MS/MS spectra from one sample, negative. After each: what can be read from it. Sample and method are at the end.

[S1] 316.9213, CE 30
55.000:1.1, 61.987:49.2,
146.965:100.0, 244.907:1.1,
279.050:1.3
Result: Likely salt cluster ion: N4O12Na3-. RT = 13.9 min

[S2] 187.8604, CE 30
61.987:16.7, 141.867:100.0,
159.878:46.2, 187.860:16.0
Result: Likely inorganic or metal-containing ion. RT = 13.9 min

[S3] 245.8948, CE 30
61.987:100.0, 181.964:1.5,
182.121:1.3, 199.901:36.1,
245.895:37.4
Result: Likely inorganic or metal-containing ion. RT = 13.9 min

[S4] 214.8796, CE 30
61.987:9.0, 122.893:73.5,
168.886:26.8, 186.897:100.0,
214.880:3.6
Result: Likely inorganic or metal-containing ion. RT = 13.9 min

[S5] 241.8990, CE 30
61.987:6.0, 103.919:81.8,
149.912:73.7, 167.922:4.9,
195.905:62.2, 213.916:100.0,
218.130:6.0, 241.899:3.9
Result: Likely inorganic or metal-containing ion. RT = 13.9 min

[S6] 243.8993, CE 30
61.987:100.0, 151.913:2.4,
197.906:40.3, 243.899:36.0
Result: Likely inorganic or metal-containing ion. A better scan would help confirm this. RT = 13.9 min

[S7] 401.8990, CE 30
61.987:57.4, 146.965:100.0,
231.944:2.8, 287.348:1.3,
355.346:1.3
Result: Likely salt cluster ion: N5O15Na4-. RT = 13.9 min

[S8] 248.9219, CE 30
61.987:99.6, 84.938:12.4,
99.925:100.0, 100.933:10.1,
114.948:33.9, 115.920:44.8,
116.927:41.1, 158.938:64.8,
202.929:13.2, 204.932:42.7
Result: Likely inorganic or metal-containing ion. RT = 13.9 min

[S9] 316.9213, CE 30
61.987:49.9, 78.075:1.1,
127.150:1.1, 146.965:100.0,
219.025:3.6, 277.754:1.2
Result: Likely salt cluster ion: N4O12Na3-. RT = 13.9 min

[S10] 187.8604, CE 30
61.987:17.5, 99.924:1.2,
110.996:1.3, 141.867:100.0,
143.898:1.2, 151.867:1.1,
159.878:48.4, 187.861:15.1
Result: Likely inorganic or metal-containing ion. RT = 13.9 min

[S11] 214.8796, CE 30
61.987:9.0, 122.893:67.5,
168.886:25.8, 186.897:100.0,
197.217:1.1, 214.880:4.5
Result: Likely inorganic or metal-containing ion. RT = 13.9 min

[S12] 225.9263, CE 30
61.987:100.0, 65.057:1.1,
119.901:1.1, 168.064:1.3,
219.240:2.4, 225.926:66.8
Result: Likely inorganic or metal-containing ion. RT = 14.0 min

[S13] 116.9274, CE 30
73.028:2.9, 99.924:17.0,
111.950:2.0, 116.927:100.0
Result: Likely inorganic or metal-containing ion. A better scan would help confirm this. RT = 14.0 min

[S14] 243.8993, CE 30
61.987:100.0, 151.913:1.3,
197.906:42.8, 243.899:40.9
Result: Likely inorganic or metal-containing ion. A better scan would help confirm this. RT = 14.0 min

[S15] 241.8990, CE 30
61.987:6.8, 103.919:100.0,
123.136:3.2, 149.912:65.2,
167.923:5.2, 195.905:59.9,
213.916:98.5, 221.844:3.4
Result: Likely inorganic or metal-containing ion. RT = 14.0 min

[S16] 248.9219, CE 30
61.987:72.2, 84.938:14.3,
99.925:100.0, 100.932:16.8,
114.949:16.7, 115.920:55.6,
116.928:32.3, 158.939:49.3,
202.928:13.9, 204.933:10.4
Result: Likely inorganic or metal-containing ion. RT = 14.0 min

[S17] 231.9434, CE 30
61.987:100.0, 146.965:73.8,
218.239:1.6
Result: Likely salt cluster ion: N3O9Na2-. RT = 14.0 min

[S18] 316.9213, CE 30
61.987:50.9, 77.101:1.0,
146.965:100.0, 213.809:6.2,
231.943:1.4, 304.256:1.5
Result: Likely salt cluster ion: N4O12Na3-. RT = 14.0 min

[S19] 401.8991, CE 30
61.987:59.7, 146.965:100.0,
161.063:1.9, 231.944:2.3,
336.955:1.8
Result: Likely salt cluster ion: N5O15Na4-. RT = 14.0 min

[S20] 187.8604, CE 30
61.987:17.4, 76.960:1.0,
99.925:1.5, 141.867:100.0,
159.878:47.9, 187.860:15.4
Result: Likely inorganic or metal-containing ion. RT = 14.0 min

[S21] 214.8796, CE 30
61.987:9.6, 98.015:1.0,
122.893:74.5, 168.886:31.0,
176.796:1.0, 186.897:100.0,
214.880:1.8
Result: Likely inorganic or metal-containing ion. RT = 14.0 min

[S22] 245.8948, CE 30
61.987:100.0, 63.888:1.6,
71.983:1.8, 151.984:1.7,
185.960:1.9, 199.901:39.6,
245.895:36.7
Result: Likely inorganic or metal-containing ion. RT = 14.0 min

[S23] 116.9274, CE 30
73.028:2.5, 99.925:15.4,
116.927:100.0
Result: Likely inorganic or metal-containing ion. A better scan would help confirm this. RT = 14.0 min

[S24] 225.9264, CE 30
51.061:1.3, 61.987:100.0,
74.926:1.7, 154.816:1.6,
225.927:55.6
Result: Likely inorganic or metal-containing ion. RT = 14.0 min

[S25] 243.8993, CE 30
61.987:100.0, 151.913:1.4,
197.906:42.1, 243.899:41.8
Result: Likely inorganic or metal-containing ion. A better scan would help confirm this. RT = 14.0 min

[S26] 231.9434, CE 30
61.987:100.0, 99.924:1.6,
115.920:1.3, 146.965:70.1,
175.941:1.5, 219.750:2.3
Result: Likely inorganic or metal-containing ion. RT = 14.0 min

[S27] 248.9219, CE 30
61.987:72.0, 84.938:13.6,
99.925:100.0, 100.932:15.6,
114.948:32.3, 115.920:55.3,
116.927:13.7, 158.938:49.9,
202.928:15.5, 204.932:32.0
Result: Likely inorganic or metal-containing ion. RT = 14.0 min

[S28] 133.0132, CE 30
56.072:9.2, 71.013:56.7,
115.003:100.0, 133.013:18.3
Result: The ion is C4H5O5-. A better scan would help confirm this. RT = 14.0 min.
Fragment ions: 71.013: C3H3O2-; 115.003: C4H3O4-; 133.013: C4H5O5- precursor

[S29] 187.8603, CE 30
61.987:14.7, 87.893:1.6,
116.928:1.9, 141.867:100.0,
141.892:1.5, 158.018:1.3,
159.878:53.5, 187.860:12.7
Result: Likely inorganic or metal-containing ion. RT = 14.0 min

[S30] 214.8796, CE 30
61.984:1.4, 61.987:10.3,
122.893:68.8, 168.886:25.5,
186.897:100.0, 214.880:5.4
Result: Likely inorganic or metal-containing ion. RT = 14.1 min

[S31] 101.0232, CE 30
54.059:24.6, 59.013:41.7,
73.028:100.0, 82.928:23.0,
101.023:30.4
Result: Ion formula probably C4H5O3-. The spectrum may be mixed. RT = 14.1 min.
Fragment ions: 59.013: C2H3O2-; 73.028: C3H5O2-; 101.023: C4H5O3- precursor

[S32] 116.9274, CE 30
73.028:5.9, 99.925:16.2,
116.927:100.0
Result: Likely inorganic or metal-containing ion. A better scan would help confirm this. RT = 14.1 min

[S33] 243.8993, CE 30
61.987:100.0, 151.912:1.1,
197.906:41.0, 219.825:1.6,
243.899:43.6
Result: Likely inorganic or metal-containing ion. A better scan would help confirm this. RT = 14.1 min

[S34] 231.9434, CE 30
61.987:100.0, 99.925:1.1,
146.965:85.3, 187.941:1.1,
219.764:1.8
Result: Likely inorganic or metal-containing ion. RT = 14.1 min

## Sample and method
Organism or sample type: Arabidopsis thaliana
Instrument: Thermo Q Exactive HF hybrid Orbitrap
Preparation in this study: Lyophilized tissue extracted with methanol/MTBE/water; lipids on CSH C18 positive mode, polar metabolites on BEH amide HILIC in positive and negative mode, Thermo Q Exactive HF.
Material: plant tissue
Method: HILIC amide, negative mode
Study: Arabidopsis Nit1 knockout metabolomics
